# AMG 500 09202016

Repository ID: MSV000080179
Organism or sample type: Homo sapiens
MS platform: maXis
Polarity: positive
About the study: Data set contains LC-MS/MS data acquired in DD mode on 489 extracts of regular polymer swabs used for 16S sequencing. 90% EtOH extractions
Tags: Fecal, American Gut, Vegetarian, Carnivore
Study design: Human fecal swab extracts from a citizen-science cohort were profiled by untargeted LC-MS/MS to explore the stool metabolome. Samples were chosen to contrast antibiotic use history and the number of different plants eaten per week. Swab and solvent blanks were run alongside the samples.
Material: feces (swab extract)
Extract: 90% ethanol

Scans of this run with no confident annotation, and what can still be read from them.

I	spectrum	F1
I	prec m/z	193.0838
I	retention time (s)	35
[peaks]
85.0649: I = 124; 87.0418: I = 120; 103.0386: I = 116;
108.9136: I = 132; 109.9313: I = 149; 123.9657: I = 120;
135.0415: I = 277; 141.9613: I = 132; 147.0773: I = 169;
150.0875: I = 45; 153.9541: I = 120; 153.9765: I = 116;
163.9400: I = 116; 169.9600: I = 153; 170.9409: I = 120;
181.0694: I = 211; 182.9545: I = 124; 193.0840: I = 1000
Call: Neutral losses: CH2O2 to 147.0773. By mass alone: 103.0386 C4H7O3+, 85.0649 C5H9O+. Formula: undetermined. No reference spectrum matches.

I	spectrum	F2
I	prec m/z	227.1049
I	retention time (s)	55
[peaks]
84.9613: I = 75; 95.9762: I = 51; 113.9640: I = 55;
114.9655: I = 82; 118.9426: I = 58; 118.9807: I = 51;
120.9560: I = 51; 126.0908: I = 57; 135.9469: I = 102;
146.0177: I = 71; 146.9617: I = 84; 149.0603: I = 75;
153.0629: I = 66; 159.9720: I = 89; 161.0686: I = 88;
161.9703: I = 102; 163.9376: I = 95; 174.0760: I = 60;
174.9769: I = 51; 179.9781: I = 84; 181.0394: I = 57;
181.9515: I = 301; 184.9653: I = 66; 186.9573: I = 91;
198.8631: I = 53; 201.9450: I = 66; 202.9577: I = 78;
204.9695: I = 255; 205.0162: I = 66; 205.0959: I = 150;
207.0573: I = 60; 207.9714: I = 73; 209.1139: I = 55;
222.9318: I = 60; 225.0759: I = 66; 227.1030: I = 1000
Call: Formula: undetermined. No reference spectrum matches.

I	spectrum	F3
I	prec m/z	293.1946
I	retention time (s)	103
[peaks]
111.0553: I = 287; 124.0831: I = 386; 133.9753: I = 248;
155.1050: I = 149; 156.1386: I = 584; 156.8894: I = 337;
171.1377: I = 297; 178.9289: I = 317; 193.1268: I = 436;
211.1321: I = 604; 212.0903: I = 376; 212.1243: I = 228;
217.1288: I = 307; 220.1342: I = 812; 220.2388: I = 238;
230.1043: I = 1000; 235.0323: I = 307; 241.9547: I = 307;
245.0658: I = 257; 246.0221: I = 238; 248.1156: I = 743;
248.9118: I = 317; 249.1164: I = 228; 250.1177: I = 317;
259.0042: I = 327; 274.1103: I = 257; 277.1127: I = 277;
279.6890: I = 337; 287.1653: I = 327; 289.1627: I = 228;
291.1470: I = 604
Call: By mass alone: 171.1377 C10H19O2+, 111.0553 C5H7N2O+. Formula: undetermined. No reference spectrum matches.
